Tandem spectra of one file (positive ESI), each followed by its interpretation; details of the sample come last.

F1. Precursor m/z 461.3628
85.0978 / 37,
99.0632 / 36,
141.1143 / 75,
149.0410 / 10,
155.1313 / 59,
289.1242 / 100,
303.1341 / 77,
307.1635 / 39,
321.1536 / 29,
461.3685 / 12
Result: Ion formula probably C29H49O4+. This ion alone may not settle the call. Much of the strong signal is not assigned to this ion. Eluted at 1680 s.

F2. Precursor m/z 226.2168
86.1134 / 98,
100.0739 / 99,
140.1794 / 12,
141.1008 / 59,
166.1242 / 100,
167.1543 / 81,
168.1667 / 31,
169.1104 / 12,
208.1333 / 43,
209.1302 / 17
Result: Ion formula probably C14H28NO+. This scan alone may not settle the call. Much of the strong signal is not assigned to this ion. Eluted at 1715 s.

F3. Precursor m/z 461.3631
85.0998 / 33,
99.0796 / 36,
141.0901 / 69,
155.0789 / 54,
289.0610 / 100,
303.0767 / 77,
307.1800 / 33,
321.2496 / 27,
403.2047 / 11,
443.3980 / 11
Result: Ion formula probably C29H49O4+. This scan alone may not settle the call. Much of the strong signal is not assigned to this ion. Eluted at 1764 s.

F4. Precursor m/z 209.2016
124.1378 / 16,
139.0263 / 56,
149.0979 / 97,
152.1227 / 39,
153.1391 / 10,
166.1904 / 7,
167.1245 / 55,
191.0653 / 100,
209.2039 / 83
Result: The ion is C13H25N2+. This scan alone may not settle the call. Much of the strong signal is not assigned to this ion. Eluted at 1769 s.

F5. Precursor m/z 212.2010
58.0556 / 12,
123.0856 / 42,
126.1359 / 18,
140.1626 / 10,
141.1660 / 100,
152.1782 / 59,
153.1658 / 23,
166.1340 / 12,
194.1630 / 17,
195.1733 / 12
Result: Ion formula probably C13H26NO+. Much of the strong signal is not assigned to this ion. Eluted at 1680 s.

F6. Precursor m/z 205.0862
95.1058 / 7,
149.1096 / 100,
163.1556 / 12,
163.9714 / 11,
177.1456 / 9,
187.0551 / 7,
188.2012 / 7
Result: Ion formula probably C12H13O3+. Much of the strong signal is not assigned to this ion. Eluted at 1722 s.

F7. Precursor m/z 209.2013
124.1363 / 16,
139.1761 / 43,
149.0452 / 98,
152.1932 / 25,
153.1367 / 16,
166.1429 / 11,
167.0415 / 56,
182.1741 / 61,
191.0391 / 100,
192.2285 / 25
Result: The ion is C13H25N2+. This scan alone may not settle the call. Much of the strong signal is not assigned to this ion. Eluted at 1705 s.

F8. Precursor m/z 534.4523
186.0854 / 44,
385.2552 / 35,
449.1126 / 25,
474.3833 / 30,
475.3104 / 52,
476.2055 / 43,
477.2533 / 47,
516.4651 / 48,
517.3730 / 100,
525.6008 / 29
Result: Ion formula probably C33H60NO4+. This scan alone may not settle the call. Much of the strong signal is not assigned to this ion. Eluted at 1768 s.

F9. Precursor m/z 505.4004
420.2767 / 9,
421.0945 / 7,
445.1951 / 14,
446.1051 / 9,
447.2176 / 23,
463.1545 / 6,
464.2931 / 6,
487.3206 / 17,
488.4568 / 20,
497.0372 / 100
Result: Ion formula probably C30H53N2O4+. This scan alone may not settle the call. Much of the strong signal is not assigned to this ion. Eluted at 1755 s.

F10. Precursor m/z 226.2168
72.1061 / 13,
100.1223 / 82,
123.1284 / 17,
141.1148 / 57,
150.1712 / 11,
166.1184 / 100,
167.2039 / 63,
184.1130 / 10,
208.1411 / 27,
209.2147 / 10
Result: Ion formula probably C14H28NO+. This scan alone may not settle the call. Much of the strong signal is not assigned to this ion. Eluted at 1759 s.

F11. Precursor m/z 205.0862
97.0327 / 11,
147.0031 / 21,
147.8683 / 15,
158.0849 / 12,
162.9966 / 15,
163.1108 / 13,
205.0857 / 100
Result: Ion formula probably C12H13O3+. This scan alone may not settle the call. Eluted at 1766 s.

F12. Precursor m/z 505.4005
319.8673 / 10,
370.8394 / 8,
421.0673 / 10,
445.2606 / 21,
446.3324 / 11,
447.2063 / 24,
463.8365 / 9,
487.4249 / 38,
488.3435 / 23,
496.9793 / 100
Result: Ion formula probably C30H53N2O4+. This scan alone may not settle the call. Eluted at 1787 s.

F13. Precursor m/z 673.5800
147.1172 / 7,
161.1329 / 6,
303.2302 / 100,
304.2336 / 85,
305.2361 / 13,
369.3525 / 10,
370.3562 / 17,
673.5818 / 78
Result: Ion formula probably C45H76NaO2+. What was isolated is the M+2 isotope of that ion. Eluted at 1703 s.

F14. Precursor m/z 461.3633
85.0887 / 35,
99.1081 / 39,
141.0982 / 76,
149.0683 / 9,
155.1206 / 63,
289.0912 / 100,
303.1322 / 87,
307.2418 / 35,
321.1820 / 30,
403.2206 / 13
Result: Ion formula probably C29H49O4+. This ion alone may not settle the call. Much of the strong signal is not assigned to this ion. Eluted at 1790 s.

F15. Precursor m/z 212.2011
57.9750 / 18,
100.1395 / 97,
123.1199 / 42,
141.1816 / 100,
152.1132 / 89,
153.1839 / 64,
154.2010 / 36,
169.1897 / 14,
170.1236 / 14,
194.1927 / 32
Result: Ion formula probably C13H26NO+. Much of the strong signal is not assigned to this ion. Eluted at 1718 s.

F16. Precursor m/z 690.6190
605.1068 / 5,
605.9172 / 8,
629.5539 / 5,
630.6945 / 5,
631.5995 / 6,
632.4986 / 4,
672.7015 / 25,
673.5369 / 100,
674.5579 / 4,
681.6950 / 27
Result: Ion formula probably C47H80NO2+. This scan alone may not settle the call. Eluted at 1692 s.

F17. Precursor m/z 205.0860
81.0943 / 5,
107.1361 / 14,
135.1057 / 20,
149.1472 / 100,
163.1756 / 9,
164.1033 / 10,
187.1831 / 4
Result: Ion formula probably C12H13O3+. Much of the strong signal is not assigned to this ion. Eluted at 1744 s.

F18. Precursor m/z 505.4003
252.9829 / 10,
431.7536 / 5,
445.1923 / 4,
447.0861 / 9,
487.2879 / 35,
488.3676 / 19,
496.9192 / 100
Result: Ion formula probably C30H53N2O4+. This scan alone may not settle the call. Eluted at 1665 s.

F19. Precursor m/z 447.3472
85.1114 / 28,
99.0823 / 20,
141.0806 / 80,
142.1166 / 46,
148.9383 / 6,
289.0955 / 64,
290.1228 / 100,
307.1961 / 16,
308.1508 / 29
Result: The ion is C28H47O4+. This scan alone may not settle the call. Much of the strong signal is not assigned to this ion. Eluted at 1662 s.

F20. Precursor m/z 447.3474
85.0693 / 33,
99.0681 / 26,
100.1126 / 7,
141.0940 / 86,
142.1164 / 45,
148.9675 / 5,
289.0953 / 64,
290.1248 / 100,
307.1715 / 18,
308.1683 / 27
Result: Ion formula probably C28H47O4+. This scan alone may not settle the call. Much of the strong signal is not assigned to this ion. Eluted at 1812 s.

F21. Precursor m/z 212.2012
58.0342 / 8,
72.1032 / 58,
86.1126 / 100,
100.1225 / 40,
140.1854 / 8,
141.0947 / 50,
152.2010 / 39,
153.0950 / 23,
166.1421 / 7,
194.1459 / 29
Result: Ion formula probably C13H26NO+. Much of the strong signal is not assigned to this ion. Eluted at 1760 s.

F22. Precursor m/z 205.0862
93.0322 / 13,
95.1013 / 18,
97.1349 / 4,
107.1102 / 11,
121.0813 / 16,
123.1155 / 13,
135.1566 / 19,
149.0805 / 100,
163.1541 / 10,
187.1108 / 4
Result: The ion is C12H13O3+. This scan alone may not settle the call. Much of the strong signal is not assigned to this ion. Eluted at 1699 s.

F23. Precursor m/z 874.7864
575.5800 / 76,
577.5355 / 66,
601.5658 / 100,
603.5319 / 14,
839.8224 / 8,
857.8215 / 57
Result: Ion formula probably C55H104NO6+. This scan alone may not settle the call. Eluted at 1658 s.

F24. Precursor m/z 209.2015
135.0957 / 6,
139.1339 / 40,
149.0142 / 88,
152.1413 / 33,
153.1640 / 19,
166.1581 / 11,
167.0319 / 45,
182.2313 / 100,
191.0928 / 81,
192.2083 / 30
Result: The ion is C13H25N2+. This scan alone may not settle the call. Much of the strong signal is not assigned to this ion. Eluted at 1736 s.

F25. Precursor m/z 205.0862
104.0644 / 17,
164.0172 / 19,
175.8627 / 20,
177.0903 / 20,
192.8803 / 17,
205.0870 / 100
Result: Ion formula probably C12H13O3+. Eluted at 1675 s.

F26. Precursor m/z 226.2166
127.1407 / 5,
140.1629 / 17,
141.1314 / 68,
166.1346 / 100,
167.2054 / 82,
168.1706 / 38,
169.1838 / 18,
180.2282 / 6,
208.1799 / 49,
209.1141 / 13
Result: Ion formula probably C14H28NO+. This scan alone may not settle the call. Much of the strong signal is not assigned to this ion. Eluted at 1659 s.

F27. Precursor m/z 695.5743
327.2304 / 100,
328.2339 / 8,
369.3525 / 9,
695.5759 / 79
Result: Probably CE 20:4, C47H76O2, as [M+Na]+. Eluted at 1682 s.
Peaks: 327.2304 C20H32NaO2+; 369.3525 C27H45+; 695.5759 C47H76NaO2+ precursor

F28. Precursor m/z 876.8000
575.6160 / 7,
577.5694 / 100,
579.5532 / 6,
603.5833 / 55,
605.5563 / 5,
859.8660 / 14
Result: Ion formula probably C55H106NO6+. This scan alone may not settle the call. Eluted at 1686 s.

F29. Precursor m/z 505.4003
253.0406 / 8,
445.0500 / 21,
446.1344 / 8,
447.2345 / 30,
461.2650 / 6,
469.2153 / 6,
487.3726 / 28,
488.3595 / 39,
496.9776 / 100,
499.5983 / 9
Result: Ion formula probably C30H53N2O4+. This scan alone may not settle the call. Much of the strong signal is not assigned to this ion. Eluted at 1708 s.

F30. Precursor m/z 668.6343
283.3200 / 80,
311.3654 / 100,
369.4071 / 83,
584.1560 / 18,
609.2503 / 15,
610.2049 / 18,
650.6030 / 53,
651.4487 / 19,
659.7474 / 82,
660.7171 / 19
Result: Ion formula probably C45H82NO2+. This scan alone may not settle the call. Eluted at 1748 s.

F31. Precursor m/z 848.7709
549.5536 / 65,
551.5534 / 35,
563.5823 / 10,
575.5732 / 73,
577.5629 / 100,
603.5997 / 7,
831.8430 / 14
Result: The ion is C53H102NO6+. This scan alone may not settle the call. Eluted at 1660 s.

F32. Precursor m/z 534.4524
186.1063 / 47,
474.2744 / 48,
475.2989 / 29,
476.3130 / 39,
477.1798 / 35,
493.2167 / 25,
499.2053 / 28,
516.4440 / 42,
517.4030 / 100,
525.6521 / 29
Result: Ion formula probably C33H60NO4+. Eluted at 1719 s.

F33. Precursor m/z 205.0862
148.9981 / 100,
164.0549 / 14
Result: Ion formula probably C12H13O3+. This scan alone may not settle the call. Much of the strong signal is not assigned to this ion. Eluted at 1789 s.

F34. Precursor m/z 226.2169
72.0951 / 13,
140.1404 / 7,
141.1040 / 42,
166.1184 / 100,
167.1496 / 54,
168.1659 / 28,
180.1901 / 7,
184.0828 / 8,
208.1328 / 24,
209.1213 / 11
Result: Ion formula probably C14H28NO+. This scan alone may not settle the call. Much of the strong signal is not assigned to this ion. Eluted at 1796 s.

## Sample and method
Source: Homo sapiens
MS platform: LTQ Velos ETD
Sample: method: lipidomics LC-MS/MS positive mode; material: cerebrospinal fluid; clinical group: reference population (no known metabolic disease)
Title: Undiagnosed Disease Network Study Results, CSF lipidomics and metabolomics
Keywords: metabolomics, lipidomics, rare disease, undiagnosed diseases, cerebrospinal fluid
